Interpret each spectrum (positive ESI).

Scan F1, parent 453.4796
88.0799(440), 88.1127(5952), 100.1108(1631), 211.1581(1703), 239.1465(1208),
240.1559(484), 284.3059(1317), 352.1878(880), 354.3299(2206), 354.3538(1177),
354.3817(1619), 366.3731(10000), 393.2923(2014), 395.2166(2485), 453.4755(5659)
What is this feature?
Low-mass fragments fit 88.1127 C5H14N+. Tentative formulas, best first: C29H61N2O+, score 0.11. Elutes at 301 s.

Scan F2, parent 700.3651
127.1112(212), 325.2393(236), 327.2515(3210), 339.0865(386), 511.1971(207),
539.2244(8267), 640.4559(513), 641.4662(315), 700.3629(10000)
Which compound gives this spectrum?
Tentative formulas, best first: C45H50NO6+, score 0.17. Elutes at 304 s.

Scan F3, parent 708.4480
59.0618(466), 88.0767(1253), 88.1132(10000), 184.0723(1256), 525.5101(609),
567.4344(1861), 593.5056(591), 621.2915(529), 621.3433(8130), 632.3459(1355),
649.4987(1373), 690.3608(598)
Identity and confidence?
Low-mass fragments fit 88.1132 C5H14N+, 88.0767 C4H10NO+. Elutes at 323 s.

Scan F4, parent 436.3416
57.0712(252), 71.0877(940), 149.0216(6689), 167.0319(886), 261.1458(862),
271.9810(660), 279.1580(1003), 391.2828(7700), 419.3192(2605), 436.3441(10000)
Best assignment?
Ion formula C26H46NO4+; adduct and structure open. A better scan would help confirm this. Elutes at 296 s.

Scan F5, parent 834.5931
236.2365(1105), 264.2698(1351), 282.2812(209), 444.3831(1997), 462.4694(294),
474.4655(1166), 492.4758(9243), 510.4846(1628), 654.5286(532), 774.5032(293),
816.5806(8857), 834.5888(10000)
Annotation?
A weak lead: Hex2Cer 32:1;O2, C44H83NO13, [M+H]+. Elutes at 308 s.
Annotated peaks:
- m/z 236.2365 C16H30N+
- m/z 264.2698 C18H34N+
- m/z 444.3831 C29H50NO2+
- m/z 474.4655 C32H60NO+
- m/z 492.4758 C32H62NO2+
- m/z 654.5286 C38H72NO7+
- m/z 816.5806 C44H82NO12+ loss of H2O
- m/z 834.5888 precursor

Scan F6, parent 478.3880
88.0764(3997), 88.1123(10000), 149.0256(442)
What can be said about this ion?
Ion formula probably C29H52NO4+. Likely class: Steroids and steroid derivatives. Elutes at 324 s.
Annotated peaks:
- m/z 88.0764 C4H10NO+
- m/z 88.1123 C5H14N+

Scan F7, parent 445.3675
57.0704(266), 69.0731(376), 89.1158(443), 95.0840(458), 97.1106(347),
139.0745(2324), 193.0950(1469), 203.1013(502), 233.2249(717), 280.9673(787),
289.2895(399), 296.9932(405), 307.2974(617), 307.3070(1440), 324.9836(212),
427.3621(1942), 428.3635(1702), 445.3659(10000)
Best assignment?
Ion formula probably C29H49O3+. Elutes at 301 s.

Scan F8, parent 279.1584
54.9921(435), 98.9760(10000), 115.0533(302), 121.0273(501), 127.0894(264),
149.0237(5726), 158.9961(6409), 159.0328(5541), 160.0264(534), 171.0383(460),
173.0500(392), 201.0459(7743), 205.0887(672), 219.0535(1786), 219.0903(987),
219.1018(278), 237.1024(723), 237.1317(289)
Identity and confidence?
Reads as calcium adduct ion (CaC10H27N2O4+). Elutes at 306 s.

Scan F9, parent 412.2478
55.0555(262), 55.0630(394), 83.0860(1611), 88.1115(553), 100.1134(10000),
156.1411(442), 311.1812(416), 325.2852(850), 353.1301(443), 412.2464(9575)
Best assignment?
Low-mass fragments fit 88.1115 C5H14N+, 83.0860 C6H11+. Elutes at 316 s.

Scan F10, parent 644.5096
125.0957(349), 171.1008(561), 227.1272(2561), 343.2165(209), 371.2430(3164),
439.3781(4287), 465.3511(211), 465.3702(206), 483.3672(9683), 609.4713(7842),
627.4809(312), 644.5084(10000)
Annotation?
Ion formula probably C36H70NO8+. Elutes at 307 s.
Annotated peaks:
- m/z 171.1008 C9H15O3+
- m/z 227.1272 C12H19O4+
- m/z 371.2430 C20H35O6+
- m/z 439.3781 C27H51O4+
- m/z 483.3672 C28H51O6+
- m/z 609.4713 C36H65O7+ loss of H2O + NH3
- m/z 644.5084 precursor

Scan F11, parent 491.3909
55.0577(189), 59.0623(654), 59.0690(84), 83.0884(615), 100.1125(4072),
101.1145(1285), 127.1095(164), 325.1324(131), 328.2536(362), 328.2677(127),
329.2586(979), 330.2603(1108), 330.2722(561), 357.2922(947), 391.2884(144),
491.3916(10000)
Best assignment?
Ion formula probably C30H52NO4+. What was isolated is the M+1 isotope of that ion. Elutes at 306 s.

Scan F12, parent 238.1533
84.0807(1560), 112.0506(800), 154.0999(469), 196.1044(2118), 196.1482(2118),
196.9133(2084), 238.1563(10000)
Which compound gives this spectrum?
Ion formula probably C12H20N3O2+. A better scan would help confirm this. Elutes at 298 s.

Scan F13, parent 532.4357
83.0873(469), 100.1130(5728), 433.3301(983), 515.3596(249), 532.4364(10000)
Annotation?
Tentative formulas, best first: C33H58NO4+, score 0.67. If C33H58NO4+: peaks explained: 433.3301 C27H45O4+, 100.1130 C6H14N+. Elutes at 304 s.

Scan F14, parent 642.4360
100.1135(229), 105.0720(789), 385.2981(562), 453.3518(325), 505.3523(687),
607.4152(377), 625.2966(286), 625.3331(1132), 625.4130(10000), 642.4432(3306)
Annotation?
Ion formula probably C38H60NO7+. Elutes at 297 s.
Annotated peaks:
- m/z 505.3523 C30H49O6+
- m/z 625.4130 C38H57O7+ loss of NH3
- m/z 642.4432 precursor
Candidates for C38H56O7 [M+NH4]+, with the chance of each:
- 10% CCCCCCCCCCCCCCCC(=O)OCC(O)C1OC(c2ccc(C)cc2)OC2COC(c3ccc(C)cc3)OC21 (in silico)
- 90% other

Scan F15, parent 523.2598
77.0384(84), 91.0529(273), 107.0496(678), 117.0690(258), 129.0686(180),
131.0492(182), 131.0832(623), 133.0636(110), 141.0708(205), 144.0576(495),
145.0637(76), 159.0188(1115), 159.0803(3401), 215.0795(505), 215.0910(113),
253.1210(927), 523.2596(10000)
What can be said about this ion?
Low-mass fragments fit 141.0708 C11H9+, 107.0496 C7H7O+. Elutes at 316 s.

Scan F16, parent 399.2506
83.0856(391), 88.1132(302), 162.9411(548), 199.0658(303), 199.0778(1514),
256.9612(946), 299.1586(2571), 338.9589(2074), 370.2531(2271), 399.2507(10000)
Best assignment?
Ion formula probably C18H40O7P+. A better scan would help confirm this. Elutes at 314 s.

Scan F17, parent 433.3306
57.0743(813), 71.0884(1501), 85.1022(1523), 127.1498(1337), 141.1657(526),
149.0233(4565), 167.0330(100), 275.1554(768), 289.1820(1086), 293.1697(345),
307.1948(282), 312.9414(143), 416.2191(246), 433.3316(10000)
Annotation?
C27H45O4+; most likely C27H44O4 as [M+H]+. No structure assigned. A better scan would help confirm this. Elutes at 301 s.
Annotated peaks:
- m/z 85.1022 C6H13+
- m/z 149.0233 C8H5O3+
- m/z 289.1820 C18H25O3+
- m/z 433.3316 precursor
Candidates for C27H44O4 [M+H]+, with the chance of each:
- 7% CC(CCCOC(=O)c1ccccc1C(=O)OCCC(C)CC(C)(C)C)CC(C)(C)C (in silico)
- 4% CCCOC(=O)CCC(C)C1CCC2C3CCC4CC(=O)CCC4(C)C3CC(O)C12C
- 3% CC(C)CCCCCCCOC(=O)c1ccccc1C(=O)OCCCCCCC(C)C
- 86% other

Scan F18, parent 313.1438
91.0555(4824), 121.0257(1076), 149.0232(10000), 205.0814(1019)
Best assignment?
Likely Benzyl butyl phthalate, CCCCOC(=O)c1ccccc1C(=O)OCc1ccccc1 or a close isomer (C19H20O4, [M+H]+). A better scan would help confirm this. Elutes at 323 s.
Annotated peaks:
- m/z 149.0232 C8H5O3+
Candidates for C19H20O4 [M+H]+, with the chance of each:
- 80% Benzyl butyl phthalate, CCCCOC(=O)c1ccccc1C(=O)OCc1ccccc1
- 20% other

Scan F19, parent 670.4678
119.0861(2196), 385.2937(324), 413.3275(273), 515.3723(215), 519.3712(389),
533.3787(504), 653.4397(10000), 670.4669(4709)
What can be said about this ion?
C40H64NO7+; most likely C40H60O7 as [M+NH4]+. No structure assigned. Elutes at 322 s.
Annotated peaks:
- m/z 119.0861 C9H11+
- m/z 653.4397 C40H61O7+ loss of NH3
- m/z 670.4669 precursor
Candidates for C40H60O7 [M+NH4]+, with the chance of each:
- 30% CCCCCCCCCCCCCCCCCC(=O)OCC(O)C1OC(c2ccc(C)cc2)OC2COC(c3ccc(C)cc3)OC21
- 3% CCCCCCCCCCCCCCCCCC(=O)OCC(O)C1OC(c2ccc(C)c(C)c2)OC2COC(c3ccccc3)OC21 (in silico)
- 3% CCCCCCCCCCCCCCCC(=O)OCC(O)C1OC(c2ccc(CC)cc2)OC2COC(c3ccc(CC)cc3)OC21 (in silico)
- 64% other

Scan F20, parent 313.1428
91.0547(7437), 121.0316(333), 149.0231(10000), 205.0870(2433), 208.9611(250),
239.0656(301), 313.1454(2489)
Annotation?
Likely Benzyl butyl phthalate, CCCCOC(=O)c1ccccc1C(=O)OCc1ccccc1 or a close isomer (C19H20O4, [M+H]+). Likely class: Benzene and substituted derivatives. Elutes at 293 s.
Annotated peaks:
- m/z 91.0547 C7H7+
- m/z 149.0231 C8H5O3+
- m/z 205.0870 C12H13O3+
- m/z 313.1454 precursor
Candidates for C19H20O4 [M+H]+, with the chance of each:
- 45% Benzyl butyl phthalate, CCCCOC(=O)c1ccccc1C(=O)OCc1ccccc1
- 55% other

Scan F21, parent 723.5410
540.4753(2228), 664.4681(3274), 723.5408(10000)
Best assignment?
A weak lead: SM 34:2;O2, C39H77N2O6P, [M+Na]+. Elutes at 312 s.
Annotated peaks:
- m/z 664.4681 C36H68NNaO6P+ loss of C3H9N
- m/z 723.5408 precursor

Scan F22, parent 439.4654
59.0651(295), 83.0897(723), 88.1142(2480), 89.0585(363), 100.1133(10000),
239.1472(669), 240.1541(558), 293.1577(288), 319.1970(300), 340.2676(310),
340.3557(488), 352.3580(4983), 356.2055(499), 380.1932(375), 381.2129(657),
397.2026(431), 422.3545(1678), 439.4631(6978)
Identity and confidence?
Ion formula probably C28H59N2O+. A better scan would help confirm this. Elutes at 319 s.

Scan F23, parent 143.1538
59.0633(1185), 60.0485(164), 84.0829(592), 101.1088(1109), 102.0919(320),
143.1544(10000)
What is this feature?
Ion formula probably C8H19N2+. This spectrum alone may not be enough to confirm it. Elutes at 296 s.

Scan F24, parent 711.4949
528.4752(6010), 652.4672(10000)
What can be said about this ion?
Ion formula probably C42H67N2O7+. Another ion of the same compound would help confirm this. Elutes at 325 s.
Annotated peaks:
- m/z 652.4672 C41H64O6+•

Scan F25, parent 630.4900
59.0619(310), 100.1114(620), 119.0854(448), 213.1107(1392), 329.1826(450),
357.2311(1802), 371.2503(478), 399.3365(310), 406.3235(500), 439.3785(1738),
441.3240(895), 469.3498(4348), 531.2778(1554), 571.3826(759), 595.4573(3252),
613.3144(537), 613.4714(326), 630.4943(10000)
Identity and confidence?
Ion formula probably C35H68NO8+. Elutes at 294 s.
Annotated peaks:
- m/z 119.0854 C9H11+
- m/z 329.1826 C16H27NO6+•
- m/z 439.3785 C27H51O4+
- m/z 441.3240 C25H45O6+
- m/z 469.3498 C27H49O6+
- m/z 595.4573 C35H63O7+ loss of H2O + NH3
- m/z 613.4714 C35H65O8+ loss of NH3
- m/z 630.4943 precursor

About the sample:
Organism or sample type: Homo sapiens
Run details: treatment: peak exercise; method: reversed-phase LC-MS, positive mode, QTOF; clinical group: healthy control; material: plasma
Dataset: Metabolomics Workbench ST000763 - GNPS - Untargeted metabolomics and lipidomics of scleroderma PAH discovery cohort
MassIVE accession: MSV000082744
